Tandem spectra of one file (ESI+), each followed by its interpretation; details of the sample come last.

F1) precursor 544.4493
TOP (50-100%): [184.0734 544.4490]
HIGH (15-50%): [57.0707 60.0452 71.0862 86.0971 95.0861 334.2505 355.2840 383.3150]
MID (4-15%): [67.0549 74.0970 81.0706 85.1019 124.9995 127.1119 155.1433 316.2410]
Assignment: Candidate ion formulas, none certain: C31H63NO4P+ 0.73. Top candidate: [M+H]+ of C31H62NO4P. Assuming C31H63NO4P+: main product ions: 334.2505 C17H37NO3P+, 155.1433 C10H19O+, 127.1119 C8H15O+, 124.9995 C2H6O4P+, 95.0861 C7H11+, 86.0971 C5H12N+, 85.1019 C6H13+, 81.0706 C6H9+, 74.0970 C4H12N+, 71.0862 C5H11+, 67.0549 C5H7+, 60.0452 C2H6NO+, 57.0707 C4H9+. RT 465 s.

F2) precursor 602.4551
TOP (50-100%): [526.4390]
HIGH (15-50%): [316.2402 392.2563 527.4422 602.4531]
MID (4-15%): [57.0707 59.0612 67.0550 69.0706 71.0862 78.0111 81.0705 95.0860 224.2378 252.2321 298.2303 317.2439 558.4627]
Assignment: By mass alone: 95.0860 C7H11+, 81.0705 C6H9+, 71.0862 C5H11+, 67.0550 C5H7+, 59.0612 C2H7N2+. RT 467 s.

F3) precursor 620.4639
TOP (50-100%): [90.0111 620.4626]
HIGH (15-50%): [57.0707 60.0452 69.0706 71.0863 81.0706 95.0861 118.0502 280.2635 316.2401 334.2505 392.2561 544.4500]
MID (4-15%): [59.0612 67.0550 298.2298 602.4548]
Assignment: Candidate ion formulas, none certain: C35H62N3O6+ 0.25. Neutral losses: H2O to 602.4548. By mass alone: 118.0502 C4H8NO3+, 95.0861 C7H11+, 81.0706 C6H9+, 71.0863 C5H11+, 69.0706 C5H9+, 67.0550 C5H7+, 60.0452 C2H6NO+, 59.0612 C2H7N2+, 57.0707 C4H9+. RT 467 s.

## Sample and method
Sample origin: Homo sapiens
This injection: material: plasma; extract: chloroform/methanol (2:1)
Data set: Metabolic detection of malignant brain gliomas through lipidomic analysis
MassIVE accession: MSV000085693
